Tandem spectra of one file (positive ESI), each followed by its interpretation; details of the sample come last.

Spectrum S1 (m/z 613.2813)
(126.0220, 46.24) = C2H8NO3S+
(180.1019, 32.32) = C10H14NO2+
(181.1053, 10.08)
(208.0638, 16.16) = C7H14NO4S+
(209.1325, 17.85)
(227.1430, 17.32) = C16H19O+
(319.2414, 26.51)
(337.2519, 51.56)
(338.2552, 14.14)
(462.2672, 100.00) = C22H40NO9+
(463.2706, 33.35)
(480.2781, 32.84)
(481.2810, 10.63)
(498.2886, 17.60) = C23H48NO6S2+
[M+NH4]+ of C26H45NO10S2; a weak lead is 3-Sulfocholyltaurine, CC(CCC(=O)NCCS(=O)(=O)O)C1CCC2C3C(O)CC4CC(OS(=O)(=O)O)CCC4(C)C3CC(O)C12C or something close to it. Class: Steroids and steroid derivatives. RT 3.7 min.
Candidates for C26H45NO10S2 [M+NH4]+, with the chance of each: 3-Sulfocholyltaurine, CC(CCC(=O)NCCS(=O)(=O)O)C1CCC2C3C(O)CC4CC(OS(=O)(=O)O)CCC4(C)C3CC(O)C12C (28%) | CC(CCC(=O)NCCS(=O)(=O)O)C1CCC2C3C(OS(=O)(=O)O)CC4CC(O)CCC4(C)C3CC(O)C12C (14%) | CC(CCC(=O)NCCS(=O)(=O)O)C1CCC2C3C(O)CC4CC(O)CCC4(C)C3CC(OS(=O)(=O)O)C12C (in silico) (3%) | something else (55%)

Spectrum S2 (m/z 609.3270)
(86.0964, 17.16) = C5H12N+
(124.0755, 14.90) = C7H10NO+
(126.0220, 13.67)
(166.0865, 17.41) = C9H12NO2+
(180.1018, 94.09) = C10H14NO2+
(287.1382, 56.64) = C16H19N2O3+
(288.1421, 15.45)
(301.1536, 100.00) = C17H21N2O3+
(302.1566, 24.62)
(303.1691, 79.83) = C17H23N2O3+
(317.1490, 62.84) = C17H21N2O4+
(318.1527, 17.90)
(359.1602, 16.83) = C19H23N2O5+
(484.2410, 35.23)
C33H45N4O7+; most likely C33H44N4O7 as [M+H]+. No structure assigned. RT 3.5 min.
Candidates for C33H44N4O7 [M+H]+, with the chance of each: CCC1=C(C)C(Cc2[nH]c(Cc3[nH]c(CC4NC(=O)C(C)=C4CCO)c(C)c3CCC(=O)O)c(CCC(=O)O)c2C)NC1=O (10%) | something else (90%)

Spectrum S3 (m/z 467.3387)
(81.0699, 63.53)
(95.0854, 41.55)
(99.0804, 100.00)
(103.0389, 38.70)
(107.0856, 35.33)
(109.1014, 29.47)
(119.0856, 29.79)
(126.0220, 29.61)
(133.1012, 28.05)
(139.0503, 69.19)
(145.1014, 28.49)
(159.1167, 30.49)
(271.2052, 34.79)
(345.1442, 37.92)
Low-mass fragments fit 159.1167 C12H15+, 145.1014 C11H13+, 133.1012 C10H13+, 119.0856 C9H11+, 109.1014 C8H13+, 107.0856 C8H11+, 103.0389 C4H7O3+, 95.0854 C7H11+, 81.0699 C6H9+. RT 3.5 min.

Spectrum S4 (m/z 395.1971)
(81.0700, 2.22)
(95.0856, 2.06)
(120.0809, 6.38) = C8H10N+
(124.0758, 16.15) = C7H10NO+
(198.0917, 4.29) = C13H12NO+
(212.1071, 5.44) = C14H14NO+
(226.1224, 7.68) = C15H16NO+
(227.1262, 2.47)
(254.1172, 2.94)
(270.1118, 4.78) = C16H16NO3+
(271.1197, 100.00) = C16H17NO3+•
(272.1266, 76.37) = C16H18NO3+
(273.1307, 13.34)
(395.1967, 45.46) = C23H27N2O4+ (precursor)
Ion formula probably C23H27N2O4+. RT 3.7 min.

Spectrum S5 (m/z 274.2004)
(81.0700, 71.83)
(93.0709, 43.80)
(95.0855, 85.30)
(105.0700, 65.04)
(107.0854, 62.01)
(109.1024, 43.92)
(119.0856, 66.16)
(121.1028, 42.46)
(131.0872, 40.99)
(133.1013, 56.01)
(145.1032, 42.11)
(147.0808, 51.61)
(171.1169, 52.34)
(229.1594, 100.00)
Ion formula probably C14H28NO4+. This scan alone may not settle the call. RT 3.6 min.

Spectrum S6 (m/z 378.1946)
(81.0700, 13.37) = C6H9+
(95.0855, 15.88) = C7H11+
(107.0857, 11.83) = C8H11+
(109.1012, 11.38) = C8H13+
(119.0858, 8.36) = C9H11+
(123.1169, 8.25) = C9H15+
(126.0221, 100.00) = C2H8NO3S+
(133.1013, 11.38) = C10H13+
(189.1639, 14.40) = C14H21+
(207.1746, 13.26) = C14H23O+
(235.1690, 8.06) = C15H23O2+
(332.1885, 37.74) = C16H30NO4S+ loss of CH2O2
(333.1980, 8.32)
(360.1836, 12.16) = C17H30NO5S+ loss of H2O
A weak lead: FA 15:2;O2 amide of taurine, C17H31NO6S, [M+H]+. RT 3.7 min.

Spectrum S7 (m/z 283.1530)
(86.0964, 6.41)
(107.0491, 16.52) = C7H7O+
(149.0981, 6.71)
(151.0390, 93.41) = C8H7O3+
(152.0424, 9.12)
(161.0960, 9.52) = C11H13O+
(181.0493, 6.33) = C9H9O4+
(193.0861, 73.93) = C11H13O3+ loss of C4H10O2
(194.0894, 12.40)
(205.0860, 100.00) = C12H13O3+ loss of C3H10O2
(206.0895, 17.02)
(219.1021, 6.87) = C13H15O3+ loss of C2H8O2
(247.1324, 53.52) = C15H19O3+ loss of 2 H2O
(248.1359, 11.98)
C15H23O5+; most likely C15H22O5 as [M+H]+. No structure assigned. RT 3.4 min.

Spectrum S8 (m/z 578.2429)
(86.0964, 33.18) = C5H12N+
(89.0598, 15.36) = C4H9O2+
(126.0221, 86.18) = C2H8NO3S+
(159.1171, 16.13) = C12H15+
(199.1514, 18.81) = C12H23S+
(208.0636, 19.64) = C7H14NO4S+
(209.1328, 27.34) = C16H17+
(213.1638, 24.26) = C16H21+
(227.1427, 24.44) = C16H19O+
(319.2410, 34.89) = C24H31+
(337.2522, 68.70) = C24H33O+
(338.2557, 20.17)
(462.2672, 100.00) = C22H40NO9+
(463.2704, 38.26)
[M+H-H2O]+ of C26H45NO10S2; a weak lead is 3-Sulfocholyltaurine, CC(CCC(=O)NCCS(=O)(=O)O)C1CCC2C3C(O)CC4CC(OS(=O)(=O)O)CCC4(C)C3CC(O)C12C or something close to it. Class: Steroids and steroid derivatives. RT 3.4 min.
Candidates, with the chance of each: 3-Sulfocholyltaurine, CC(CCC(=O)NCCS(=O)(=O)O)C1CCC2C3C(O)CC4CC(OS(=O)(=O)O)CCC4(C)C3CC(O)C12C as [M+H-H2O]+ (20%) | CC(CCC(=O)NCCS(=O)(=O)O)C1CCC2C3C(OS(=O)(=O)O)CC4CC(O)CCC4(C)C3CC(O)C12C as [M+H-H2O]+ (7%) | CC(CCC(=O)NCCS(=O)(=O)O)C1CCC2C3C(O)C=C4CC(OS(=O)(=O)O)CCC4(C)C3CCC12C as [M+H]+ (6%) | something else (67%)

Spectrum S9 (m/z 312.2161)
(81.0700, 35.33) = C6H9+
(95.0865, 23.68) = C7H11+
(131.0859, 26.37) = C10H11+
(145.0652, 20.06) = C10H9O+
(157.1013, 18.68) = C12H13+
(189.0910, 23.66)
(211.1121, 50.59)
(213.1639, 40.31) = C16H21+ loss of CH9NO4
(231.1744, 27.83) = C16H23O+ loss of CH7NO3
(259.1689, 62.84) = C17H23O2+ loss of 2 H2O + NH3
(260.1731, 19.76)
(267.1738, 100.00)
(268.1772, 18.59)
(277.1800, 36.11) = C17H25O3+ loss of H2O + NH3
C17H30NO4+; most likely C17H26O4 as [M+NH4]+. No structure assigned. RT 3.6 min.

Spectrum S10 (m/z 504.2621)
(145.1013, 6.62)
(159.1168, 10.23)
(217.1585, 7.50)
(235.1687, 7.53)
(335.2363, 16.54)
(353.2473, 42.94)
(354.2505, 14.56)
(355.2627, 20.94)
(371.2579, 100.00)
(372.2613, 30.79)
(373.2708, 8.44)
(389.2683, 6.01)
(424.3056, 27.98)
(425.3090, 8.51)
Ion formula probably C24H42NO8S+. RT 3.7 min.

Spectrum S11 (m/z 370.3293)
(72.0810, 7.08) = C4H10N+
(81.0701, 9.54) = C6H9+
(86.0965, 14.34) = C5H12N+
(95.0855, 9.75) = C7H11+
(107.0857, 8.39) = C8H11+
(119.0855, 6.90) = C9H11+
(121.1014, 7.74) = C9H13+
(126.0222, 9.61)
(145.1012, 8.64) = C11H13+
(157.1013, 7.92) = C12H13+
(159.1168, 10.16) = C12H15+
(203.1433, 7.97) = C14H19O+
(353.2476, 16.13)
(370.3315, 100.00) = C22H44NO3+ (precursor)
Ion formula probably C22H44NO3+. RT 3.4 min.

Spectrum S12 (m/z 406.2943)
(81.0700, 10.43) = C6H9+
(86.0966, 9.99) = C5H12N+
(95.0855, 9.25) = C7H11+
(119.0857, 8.81) = C9H11+
(126.0220, 10.56)
(133.1011, 10.49) = C10H13+
(145.1015, 9.91) = C11H13+
(147.1172, 8.42) = C11H15+
(159.1168, 13.40) = C12H15+
(353.2470, 22.95) = C24H33O2+ loss of 2 H2O + NH3
(371.2586, 14.77) = C24H35O3+ loss of H2O + NH3
(388.2850, 38.26) = C24H38NO3+ loss of H2O
(389.2886, 12.92)
(406.2950, 100.00) = C24H40NO4+ (precursor)
The ion is C24H40NO4+. Class: Steroids and steroid derivatives. This scan alone may not settle the call. RT 3.4 min.

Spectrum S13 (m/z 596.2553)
(126.0220, 95.46) = C2H8NO3S+
(159.1167, 15.64) = C12H15+
(199.1481, 19.24) = C15H19+
(208.0637, 29.54) = C7H14NO4S+
(209.1324, 34.08) = C16H17+
(213.1637, 18.70) = C16H21+
(227.1429, 31.96) = C16H19O+
(227.1781, 14.29) = C17H23+
(319.2412, 38.89) = C24H31+
(337.2517, 74.56) = C24H33O+
(338.2550, 21.48)
(462.2670, 100.00) = C22H40NO9+
(463.2703, 34.20)
(480.2778, 10.50) = C22H42NO10+
[M+H]+ of C26H45NO10S2; a weak lead is 3-Sulfocholyltaurine, CC(CCC(=O)NCCS(=O)(=O)O)C1CCC2C3C(O)CC4CC(OS(=O)(=O)O)CCC4(C)C3CC(O)C12C or something close to it. RT 3.5 min.
Candidates for C26H45NO10S2 [M+H]+, with the chance of each: 3-Sulfocholyltaurine, CC(CCC(=O)NCCS(=O)(=O)O)C1CCC2C3C(O)CC4CC(OS(=O)(=O)O)CCC4(C)C3CC(O)C12C (17%) | CC(CCC(=O)NCCS(=O)(=O)O)C1CCC2C3C(OS(=O)(=O)O)CC4CC(O)CCC4(C)C3CC(O)C12C (9%) | CC(CCC(=O)NCCS(=O)(=O)O)C1CCC2C3C(OS(=O)(=O)O)C(O)C4CC(O)CCC4(C)C3CCC12C (5%) | something else (69%)

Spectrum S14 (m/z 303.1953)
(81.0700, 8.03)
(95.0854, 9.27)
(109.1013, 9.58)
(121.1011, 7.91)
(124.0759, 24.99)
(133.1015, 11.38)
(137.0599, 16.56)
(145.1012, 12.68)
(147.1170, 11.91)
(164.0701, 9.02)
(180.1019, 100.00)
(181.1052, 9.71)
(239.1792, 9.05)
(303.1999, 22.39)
Ion formula probably C19H27O3+. Some main peaks are unassigned, so the spectrum may be mixed. RT 3.6 min.

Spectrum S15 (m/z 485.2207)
(95.0854, 14.00) = C7H11+
(103.0389, 56.88) = C4H7O3+
(119.0855, 14.83) = C9H11+
(173.0962, 14.36) = C12H13O+
(209.1325, 77.00) = C16H17+
(210.1368, 16.60)
(215.1430, 26.25) = C15H19O+
(227.1431, 19.86) = C16H19O+
(311.1996, 19.21) = C21H27O2+
(333.2204, 28.17)
(351.2316, 46.07)
(369.2423, 100.00)
(370.2455, 29.86)
(387.2531, 19.57) = C24H35O4+ loss of H2O4S
C24H37O8S+; most likely C24H36O8S as [M+H]+. No structure assigned. Class: Steroids and steroid derivatives. RT 3.5 min.

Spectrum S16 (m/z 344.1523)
(81.0700, 44.73) = C6H9+
(93.0699, 28.17) = C7H9+
(95.0855, 51.46) = C7H11+
(107.0855, 36.25) = C8H11+
(109.1012, 47.51) = C8H13+
(119.0857, 33.30) = C9H11+
(121.1013, 38.70) = C9H13+
(126.0221, 52.73) = C2H8NO3S+
(135.0807, 29.22) = C9H11O+
(177.1275, 91.41) = C12H17O+
(191.1431, 32.91) = C13H19O+
(193.1589, 38.31) = C13H21O+
(219.1380, 52.20) = C14H19O2+
(344.1525, 100.00) = C16H26NO5S+ (precursor)
Ion formula probably C16H26NO5S+. This scan alone may not settle the call. RT 3.4 min.

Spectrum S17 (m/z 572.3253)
(70.0655, 10.89) = C4H8N+
(86.0965, 14.36) = C5H12N+
(95.0854, 12.48) = C7H11+
(126.0221, 100.00) = C2H8NO3S+
(133.1014, 10.70) = C10H13+
(159.1188, 17.09)
(161.1347, 11.10)
(185.1327, 12.28) = C14H17+
(236.0591, 18.73) = C8H14NO5S+
(253.1955, 10.37) = C19H25+
(319.2418, 15.83)
(411.2892, 10.89) = C27H39O3+
(500.2827, 15.59) = C29H42NO4S+ loss of H8O4
(532.2028, 10.22)
C29H50NO8S+; most likely C29H49NO8S as [M+H]+. No structure assigned. Class: Steroids and steroid derivatives. RT 3.6 min.

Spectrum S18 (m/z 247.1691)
(56.9652, 22.01)
(61.0111, 19.74)
(69.0702, 24.62) = C5H9+
(81.0701, 14.64) = C6H9+
(93.0698, 17.41) = C7H9+
(95.0856, 16.36) = C7H11+
(97.0648, 17.85) = C6H9O+
(107.0856, 17.00) = C8H11+
(124.0870, 25.22)
(135.1170, 68.41) = C10H15+
(153.1274, 88.09) = C10H17O+ loss of C6H6O
(171.1404, 18.90)
(229.1466, 16.99)
(231.1411, 100.00)
The ion is C16H23O2+. RT 3.6 min.
Candidates, with the chance of each: 10-phenoxydecanoic acid, O=C(O)CCCCCCCCCOc1ccccc1 as [M+H-H2O]+ (6%) | C=CCCCCCCCC(=O)Oc1ccccc1 as [M+H]+ (in silico) (5%) | something else (89%)

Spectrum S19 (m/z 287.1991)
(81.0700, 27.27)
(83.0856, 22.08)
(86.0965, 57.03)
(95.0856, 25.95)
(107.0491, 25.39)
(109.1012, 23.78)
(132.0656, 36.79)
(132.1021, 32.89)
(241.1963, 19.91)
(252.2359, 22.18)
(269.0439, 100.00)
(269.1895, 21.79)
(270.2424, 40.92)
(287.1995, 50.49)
Mass differences fit H2O to 269.1895. Low-mass fragments fit 109.1012 C8H13+, 95.0856 C7H11+, 86.0965 C5H12N+, 83.0856 C6H11+, 81.0700 C6H9+. Often a marker: 86.0965 (leucine or isoleucine immonium); isomers are possible. RT 3.6 min.

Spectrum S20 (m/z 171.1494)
(55.0547, 11.15) = C4H7+
(67.0550, 6.35) = C5H7+
(69.0707, 7.03) = C5H9+
(72.0446, 60.01) = C3H6NO+ loss of C6H13N
(83.0856, 24.39) = C6H11+ loss of C3H8N2O
(89.0710, 87.21) = C3H9N2O+ loss of C6H10
(97.1019, 7.82) = C7H13+ loss of C2H6N2O
(109.1012, 11.48) = C8H13+ loss of CH6N2O
(122.0194, 24.30)
(125.9627, 5.70)
(132.0053, 7.53)
(148.9771, 20.56)
(150.0143, 44.65)
(171.1491, 100.00) = C9H19N2O+ (precursor)
Tentatively 3-Cyclohexyl-1,1-dimethylurea, CN(C)C(=O)NC1CCCCC1 (C9H18N2O, [M+H]+). RT 3.7 min.
Candidates for C9H18N2O [M+H]+, with the chance of each: 3-Cyclohexyl-1,1-dimethylurea, CN(C)C(=O)NC1CCCCC1 (62%) | something else (38%)

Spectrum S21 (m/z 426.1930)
(126.0221, 13.50) = C2H8NO3S+
(149.0962, 8.21) = C10H13O+
(165.0911, 100.00) = C10H13O2+
(166.0947, 10.85)
(177.0911, 8.58) = C11H13O2+
(189.0913, 5.27) = C12H13O2+
(203.1070, 18.33) = C13H15O2+
(205.1225, 7.37) = C13H17O2+
(208.0639, 7.84) = C7H14NO4S+
(273.1888, 5.42) = C15H29O2S+
(283.1687, 13.06) = C19H23O2+
(301.1791, 24.22) = C19H25O3+
(302.1821, 6.12)
(426.1940, 10.15) = C21H32NO6S+ (precursor)
C21H32NO6S+; most likely C21H31NO6S as [M+H]+. No structure assigned. RT 3.4 min.

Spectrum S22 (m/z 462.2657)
(107.0856, 14.17) = C8H11+
(126.0221, 100.00) = C2H8NO3S+
(145.1013, 14.38) = C11H13+
(159.1167, 22.42) = C12H15+
(199.1485, 24.06) = C15H19+
(208.0640, 28.34) = C7H14NO4S+
(209.1327, 35.67) = C16H17+
(213.1639, 20.18) = C16H21+
(227.1432, 27.08) = C16H19O+
(227.1784, 15.38) = C17H23+
(319.2414, 33.40) = C24H31+
(337.2520, 63.09) = C24H33O+
(338.2552, 20.30)
(462.2674, 63.62) = C26H40NO4S+ (precursor)
Ion formula probably C26H40NO4S+. May be an in-source fragment. RT 3.7 min.

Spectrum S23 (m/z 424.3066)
(59.0495, 17.72) = C3H7O+
(145.1013, 12.57) = C11H13+
(165.0910, 28.88) = C10H13O2+
(213.1638, 22.13) = C16H21+
(245.1534, 12.81)
(325.2520, 23.89) = C23H33O+ loss of CH9NO4
(335.2369, 15.27) = C24H31O+ loss of H11NO4
(353.2473, 81.84) = C24H33O2+ loss of H9NO3
(354.2504, 22.30)
(371.2580, 100.00) = C24H35O3+ loss of 2 H2O + NH3
(372.2614, 29.47)
(389.2688, 54.00) = C24H37O4+ loss of H2O + NH3
(390.2719, 18.87)
(407.2799, 14.60) = C24H39O5+ loss of NH3
Likely 3-alpha-7-beta-12-keto, CC(CCC(=O)O)C1CCC2C3C(O)CC4CC(O)CCC4(C)C3CC(=O)C12C or a close isomer (C24H38O5, [M+NH4]+). Class: Steroids and steroid derivatives. RT 3.7 min.
Candidates for C24H38O5 [M+NH4]+, with the chance of each: 3-alpha-7-beta-12-keto, CC(CCC(=O)O)C1CCC2C3C(O)CC4CC(O)CCC4(C)C3CC(=O)C12C (47%) | CC(CCC(=O)O)C1CCC2C3C(=O)C(O)C4CC(O)CCC4(C)C3CCC12C (5%) | 3alpha,12beta-Dihydroxy-11-oxo-5beta-cholan-24-oic Acid, CC(CCC(=O)O)C1CCC2C3CCC4CC(O)CCC4(C)C3C(=O)C(O)C12C (4%) | CC(CCC(=O)O)C1CCC2C3OC(=O)CC4CC(O)CCC4(C)C3CCC12C (3%) | CC(CCC(=O)O)C1CC(=O)C2C3CCC4CC(O)CCC4(C)C3CC(O)C12C (3%) | something else (38%)

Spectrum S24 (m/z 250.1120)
(69.0702, 14.00) = C5H9+
(134.0462, 3.59)
(165.0229, 1.93)
(182.0497, 100.00) = C6H8N5S+ loss of C5H8
(183.0530, 7.95)
(184.0450, 2.91)
(194.0497, 15.82) = C7H8N5S+ loss of C4H8
(195.0531, 1.64)
(204.1384, 14.33) = C11H16N4+•
(205.1418, 2.56)
(232.1330, 5.78)
(233.1353, 1.04)
(250.1118, 52.25) = C11H16N5S+ (precursor)
Tentatively N-(3-methylbut-2-enyl)-2-methylsulfanyl-7H-purin-6-amine, CSc1nc(NCC=C(C)C)c2[nH]cnc2n1 (C11H15N5S, [M+H]+). Class: Imidazopyrimidines. RT 3.7 min.
Candidates for C11H15N5S [M+H]+, with the chance of each: N-(3-methylbut-2-enyl)-2-methylsulfanyl-7H-purin-6-amine, CSc1nc(NCC=C(C)C)c2[nH]cnc2n1 (69%) | something else (31%)

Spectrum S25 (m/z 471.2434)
(81.0699, 26.12) = C6H9+
(95.0854, 36.79) = C7H11+
(105.0699, 25.29) = C8H9+
(107.0855, 32.57) = C8H11+
(109.1025, 26.46)
(121.1013, 33.40) = C9H13+
(133.1013, 31.59) = C10H13+
(145.1013, 24.88) = C11H13+
(147.1169, 34.16) = C11H15+
(159.1190, 48.80)
(301.1533, 50.59)
(337.2515, 30.59)
(355.2630, 100.00)
(356.2664, 30.54)
Ion formula probably C24H39O7S+. Class: Steroids and steroid derivatives. RT 3.7 min.

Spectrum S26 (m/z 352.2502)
(81.0700, 17.91) = C6H9+
(95.0855, 19.35) = C7H11+
(107.0856, 17.32) = C8H11+
(116.0707, 46.12)
(126.0222, 16.37)
(135.1170, 21.55) = C10H15+
(147.1170, 16.43) = C11H15+
(211.1446, 62.21)
(253.1950, 19.78) = C19H25+ loss of CH9NO4
(271.2048, 27.27) = C19H27O+ loss of CH7NO3
(289.2154, 100.00) = C19H29O2+ loss of CH5NO2
(290.2188, 26.27)
(317.2101, 22.75) = C20H29O3+ loss of H2O + NH3
(335.2273, 22.35)
Ion formula probably C20H34NO4+. RT 3.4 min.

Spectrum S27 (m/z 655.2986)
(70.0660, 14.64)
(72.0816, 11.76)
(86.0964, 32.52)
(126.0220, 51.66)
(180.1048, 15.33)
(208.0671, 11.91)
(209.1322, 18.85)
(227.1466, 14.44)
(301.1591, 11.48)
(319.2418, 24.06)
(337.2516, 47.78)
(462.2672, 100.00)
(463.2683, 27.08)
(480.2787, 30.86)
Low-mass fragments fit 86.0964 C5H12N+, 72.0816 C4H10N+, 70.0660 C4H8N+. Often a marker: 86.0964 (leucine or isoleucine immonium); isomers are possible. RT 3.6 min.

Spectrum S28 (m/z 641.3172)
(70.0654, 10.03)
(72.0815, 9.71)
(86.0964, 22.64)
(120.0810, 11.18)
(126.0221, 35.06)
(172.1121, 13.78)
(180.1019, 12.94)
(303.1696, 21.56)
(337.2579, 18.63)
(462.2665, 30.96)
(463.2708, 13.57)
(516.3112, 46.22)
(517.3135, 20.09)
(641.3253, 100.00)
Low-mass fragments fit 172.1121 C12H14N+, 120.0810 C8H10N+, 86.0964 C5H12N+, 72.0815 C4H10N+, 70.0654 C4H8N+. Often a marker: 120.0810 (phenylalanine immonium), 86.0964 (leucine or isoleucine immonium), 70.0654 (proline immonium); isomers are possible. RT 3.4 min.

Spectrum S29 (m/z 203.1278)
(55.0547, 21.48) = C4H7+
(67.0546, 11.58) = C5H7+
(83.0856, 23.01) = C6H11+
(84.0444, 12.73)
(97.1012, 84.77) = C7H13+
(107.0856, 31.47) = C8H11+ loss of C2H8O4
(125.0963, 100.00) = C8H13O+ loss of C2H6O3
(126.0552, 24.58)
(126.0997, 11.38)
(135.0808, 21.52) = C9H11O+ loss of CH8O3
(138.0551, 10.92)
(153.0909, 16.38) = C9H13O2+ loss of CH6O2
(176.1073, 9.92)
(203.1277, 25.07) = C10H19O4+ (precursor)
Tentatively COC(=O)CCCCCCCC(=O)O (C10H18O4, [M+H]+). RT 3.6 min.
Candidates for C10H18O4 [M+H]+, with the chance of each: COC(=O)CCCCCCCC(=O)O (64%) | Sebacic acid, O=C(O)CCCCCCCCC(=O)O (9%) | something else (27%)

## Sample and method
Species: Mus musculus
Mass spectrometer: Q-Exactive
Preparation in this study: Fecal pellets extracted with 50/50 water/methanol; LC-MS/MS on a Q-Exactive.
Setting: On counter
Cage: 12
Material: feces
Dose: 4 weeks
Treatment: room air control
Time: collection 2
Medium: high-fat diet
Latitude and longitude as deposited: 32.84 N, 117.26 W
Extract: 50/50 water/methanol
Genotype: LDLR knockout
Dataset: Mouse Fecal Metabolites
Keywords: Mouse, Fecal, Feces
